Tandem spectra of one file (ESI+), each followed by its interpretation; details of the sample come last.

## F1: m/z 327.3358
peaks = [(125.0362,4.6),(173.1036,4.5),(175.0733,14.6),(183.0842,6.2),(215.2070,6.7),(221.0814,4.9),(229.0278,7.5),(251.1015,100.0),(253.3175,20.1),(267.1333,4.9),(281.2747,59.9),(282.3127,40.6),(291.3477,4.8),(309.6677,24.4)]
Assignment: The ion is C20H43N2O+. A better scan would help confirm this. Some main peaks are unassigned, so the spectrum may be mixed. RT 25.5 min.

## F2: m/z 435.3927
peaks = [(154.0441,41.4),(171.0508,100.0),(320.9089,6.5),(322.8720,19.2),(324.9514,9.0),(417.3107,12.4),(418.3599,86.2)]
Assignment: The ion is C27H51N2O2+. A better scan would help confirm this. Some main peaks are unassigned, so the spectrum may be mixed. RT 25.4 min.

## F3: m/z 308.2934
peaks = [(95.0855,16.8,"C7H11+"),(97.1011,10.3,"C7H13+"),(109.1011,15.8,"C8H13+"),(111.1168,7.0,"C8H15+"),(114.0912,8.7,"C6H12NO+"),(121.1011,9.1,"C9H13+"),(123.1167,12.7,"C9H15+"),(128.1068,10.1,"C7H14NO+"),(133.1010,6.0,"C10H13+"),(135.1167,9.0,"C10H15+"),(137.1324,8.1,"C10H17+"),(142.1224,8.2,"C8H16NO+"),(147.1167,7.3,"C11H15+"),(149.1323,8.3,"C11H17+"),(151.1480,6.4,"C11H19+"),(156.1382,7.3,"C9H18NO+"),(161.1323,7.4,"C12H17+"),(163.1479,7.0,"C12H19+"),(170.1538,6.3,"C10H20NO+"),(175.1480,7.7),(177.1637,7.4,"C13H21+"),(191.1792,5.9,"C14H23+"),(193.1948,5.8,"C14H25+"),(198.1851,5.8,"C12H24NO+"),(212.2007,6.1,"C13H26NO+ loss of C7H12"),(273.2573,57.0,"C20H33+ loss of H2O + NH3"),(291.2680,93.3,"C20H35O+ loss of NH3"),(308.2945,100.0,"precursor")]
Assignment: Probably FA 20:2 amide, C20H37NO, as [M+H]+. RT 25.4 min.

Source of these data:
Species: Mus musculus
Acquired on: LTQ Orbitrap Velos
Strain: C57BL/6J
Material: brain cortex
Method: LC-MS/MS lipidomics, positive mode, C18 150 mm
Treatment: West Nile virus E218A mutant
Time: 4 days
Extract: MPLEx chloroform/methanol, lipid phase
Project: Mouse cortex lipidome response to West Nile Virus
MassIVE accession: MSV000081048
